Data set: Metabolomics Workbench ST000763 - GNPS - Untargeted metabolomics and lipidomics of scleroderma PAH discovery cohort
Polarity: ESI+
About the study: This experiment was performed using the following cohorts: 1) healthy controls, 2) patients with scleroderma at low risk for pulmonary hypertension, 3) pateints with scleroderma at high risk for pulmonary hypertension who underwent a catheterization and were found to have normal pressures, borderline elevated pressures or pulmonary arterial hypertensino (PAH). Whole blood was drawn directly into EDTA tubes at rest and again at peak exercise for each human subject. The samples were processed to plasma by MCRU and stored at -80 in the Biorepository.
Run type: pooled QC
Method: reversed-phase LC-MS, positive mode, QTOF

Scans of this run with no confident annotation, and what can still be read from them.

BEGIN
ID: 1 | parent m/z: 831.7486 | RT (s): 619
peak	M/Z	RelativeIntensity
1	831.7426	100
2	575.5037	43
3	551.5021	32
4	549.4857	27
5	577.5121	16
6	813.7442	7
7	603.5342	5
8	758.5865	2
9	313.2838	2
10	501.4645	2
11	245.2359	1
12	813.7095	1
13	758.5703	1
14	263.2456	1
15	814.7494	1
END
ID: Tentative composition C53H99O6+. This ion alone may not settle the call.
Peaks:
551.5021: C35H67O4+
575.5037: C37H67O4+
603.5342: C39H71O4+
831.7426: C53H99O6+ precursor

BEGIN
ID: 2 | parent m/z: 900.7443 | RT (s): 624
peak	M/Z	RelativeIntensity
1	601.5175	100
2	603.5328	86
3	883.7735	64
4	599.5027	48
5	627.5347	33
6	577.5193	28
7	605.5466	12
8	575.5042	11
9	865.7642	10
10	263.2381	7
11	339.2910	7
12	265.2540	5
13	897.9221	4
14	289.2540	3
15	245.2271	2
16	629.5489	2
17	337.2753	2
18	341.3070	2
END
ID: Tentative composition C54H103KNO6+. This ion alone may not settle the call.
Peaks:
263.2381: C18H31O+
265.2540: C18H33O+
339.2910: C21H39O3+
575.5042: C37H67O4+
577.5193: C37H69O4+
601.5175: C39H69O4+
603.5328: C39H71O4+
605.5466: C41H74K+

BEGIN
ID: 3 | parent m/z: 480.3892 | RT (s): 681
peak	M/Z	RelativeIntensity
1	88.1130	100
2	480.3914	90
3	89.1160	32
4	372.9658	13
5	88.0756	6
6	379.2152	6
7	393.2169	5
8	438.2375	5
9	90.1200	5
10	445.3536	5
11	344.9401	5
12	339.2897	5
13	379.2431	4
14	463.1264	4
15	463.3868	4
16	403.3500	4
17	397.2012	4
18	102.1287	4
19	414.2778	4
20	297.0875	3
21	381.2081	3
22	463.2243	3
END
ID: Small ions: 88.1130 C5H14N+, 88.0756 C4H10NO+.

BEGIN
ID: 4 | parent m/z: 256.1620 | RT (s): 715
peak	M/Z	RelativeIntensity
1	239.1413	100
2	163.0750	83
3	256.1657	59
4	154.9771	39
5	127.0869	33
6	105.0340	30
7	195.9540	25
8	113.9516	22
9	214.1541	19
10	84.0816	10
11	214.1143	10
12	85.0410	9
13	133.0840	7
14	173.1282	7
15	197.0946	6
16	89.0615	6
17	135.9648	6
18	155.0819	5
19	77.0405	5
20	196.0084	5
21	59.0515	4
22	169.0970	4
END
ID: Small ions: 84.0816 C5H10N+.

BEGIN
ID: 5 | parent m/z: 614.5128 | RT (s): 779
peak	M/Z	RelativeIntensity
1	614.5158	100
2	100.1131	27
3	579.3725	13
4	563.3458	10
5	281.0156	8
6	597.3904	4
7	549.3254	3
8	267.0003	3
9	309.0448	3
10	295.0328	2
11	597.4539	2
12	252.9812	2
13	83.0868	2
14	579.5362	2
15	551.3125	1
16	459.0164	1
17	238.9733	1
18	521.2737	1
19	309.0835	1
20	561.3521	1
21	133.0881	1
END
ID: Small ions: 100.1131 C6H14N+, 83.0868 C6H11+.

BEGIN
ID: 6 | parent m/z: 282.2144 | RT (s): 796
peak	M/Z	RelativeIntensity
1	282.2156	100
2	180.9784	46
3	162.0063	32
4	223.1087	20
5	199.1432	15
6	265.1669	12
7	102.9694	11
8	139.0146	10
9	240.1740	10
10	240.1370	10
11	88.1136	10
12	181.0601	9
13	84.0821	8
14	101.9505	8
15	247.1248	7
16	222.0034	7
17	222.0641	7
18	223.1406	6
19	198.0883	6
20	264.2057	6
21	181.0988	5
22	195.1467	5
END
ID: Precursor loses H2O to 264.2057, C3H9N to 223.1406.

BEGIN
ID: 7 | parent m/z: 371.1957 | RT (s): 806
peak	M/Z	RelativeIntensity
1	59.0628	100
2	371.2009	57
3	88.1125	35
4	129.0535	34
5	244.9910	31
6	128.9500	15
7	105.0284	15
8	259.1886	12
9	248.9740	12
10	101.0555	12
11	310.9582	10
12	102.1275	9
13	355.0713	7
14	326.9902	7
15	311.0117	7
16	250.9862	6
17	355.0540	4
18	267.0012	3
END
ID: Small ions: 102.1275 C6H16N+, 88.1125 C5H14N+.

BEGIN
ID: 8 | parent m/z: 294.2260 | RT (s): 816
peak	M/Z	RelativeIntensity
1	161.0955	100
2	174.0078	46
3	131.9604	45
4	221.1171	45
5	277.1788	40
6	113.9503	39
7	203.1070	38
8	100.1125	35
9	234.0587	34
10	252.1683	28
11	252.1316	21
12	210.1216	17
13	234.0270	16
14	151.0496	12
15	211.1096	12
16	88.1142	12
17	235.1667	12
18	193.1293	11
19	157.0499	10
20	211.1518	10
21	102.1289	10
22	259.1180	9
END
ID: Small ions: 102.1289 C6H16N+, 100.1125 C6H14N+.

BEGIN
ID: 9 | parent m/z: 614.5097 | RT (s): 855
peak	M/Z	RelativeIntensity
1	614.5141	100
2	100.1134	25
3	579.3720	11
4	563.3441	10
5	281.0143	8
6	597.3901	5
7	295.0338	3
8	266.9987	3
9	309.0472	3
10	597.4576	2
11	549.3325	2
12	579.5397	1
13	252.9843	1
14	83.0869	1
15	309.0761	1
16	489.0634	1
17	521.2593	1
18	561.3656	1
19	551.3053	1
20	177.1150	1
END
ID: Small ions: 100.1134 C6H14N+, 83.0869 C6H11+.

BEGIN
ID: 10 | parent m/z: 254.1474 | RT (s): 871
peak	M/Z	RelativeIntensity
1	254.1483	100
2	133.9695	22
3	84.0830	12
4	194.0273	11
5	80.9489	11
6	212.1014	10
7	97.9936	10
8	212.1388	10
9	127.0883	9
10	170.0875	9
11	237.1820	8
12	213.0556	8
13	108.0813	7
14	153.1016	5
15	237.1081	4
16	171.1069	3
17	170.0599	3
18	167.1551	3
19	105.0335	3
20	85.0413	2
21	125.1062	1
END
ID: Precursor loses C3H6 to 212.1014.

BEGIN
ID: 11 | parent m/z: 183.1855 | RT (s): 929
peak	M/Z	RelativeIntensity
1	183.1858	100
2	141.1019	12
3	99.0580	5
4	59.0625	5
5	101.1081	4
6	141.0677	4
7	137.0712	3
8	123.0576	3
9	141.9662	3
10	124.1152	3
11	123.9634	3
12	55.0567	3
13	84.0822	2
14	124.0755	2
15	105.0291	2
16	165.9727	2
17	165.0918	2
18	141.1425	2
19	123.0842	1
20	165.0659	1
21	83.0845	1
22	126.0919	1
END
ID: Tentative composition C11H23N2+. The call may need more than this one scan.

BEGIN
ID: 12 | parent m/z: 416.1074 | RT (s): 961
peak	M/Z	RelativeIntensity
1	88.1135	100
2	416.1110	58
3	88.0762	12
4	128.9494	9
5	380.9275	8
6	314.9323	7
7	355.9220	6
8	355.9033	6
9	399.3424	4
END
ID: Small ions: 88.1135 C5H14N+, 88.0762 C4H10NO+.

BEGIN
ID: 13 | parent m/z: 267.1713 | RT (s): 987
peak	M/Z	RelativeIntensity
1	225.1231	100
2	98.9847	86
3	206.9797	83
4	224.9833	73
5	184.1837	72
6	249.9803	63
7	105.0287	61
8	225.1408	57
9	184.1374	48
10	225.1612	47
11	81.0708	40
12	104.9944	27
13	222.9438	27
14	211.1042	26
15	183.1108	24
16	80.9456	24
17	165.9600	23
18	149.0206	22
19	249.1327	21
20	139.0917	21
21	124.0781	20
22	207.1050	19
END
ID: Precursor loses C2H2O to 225.1612. Small ions: 81.0708 C6H9+.

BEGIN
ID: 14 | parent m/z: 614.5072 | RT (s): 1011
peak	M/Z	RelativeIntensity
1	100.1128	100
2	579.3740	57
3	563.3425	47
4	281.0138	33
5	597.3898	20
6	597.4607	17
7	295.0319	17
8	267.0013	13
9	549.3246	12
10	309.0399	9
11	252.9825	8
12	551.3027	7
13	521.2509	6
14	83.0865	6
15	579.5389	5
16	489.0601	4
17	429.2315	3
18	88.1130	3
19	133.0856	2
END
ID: Small ions: 100.1128 C6H14N+, 83.0865 C6H11+.
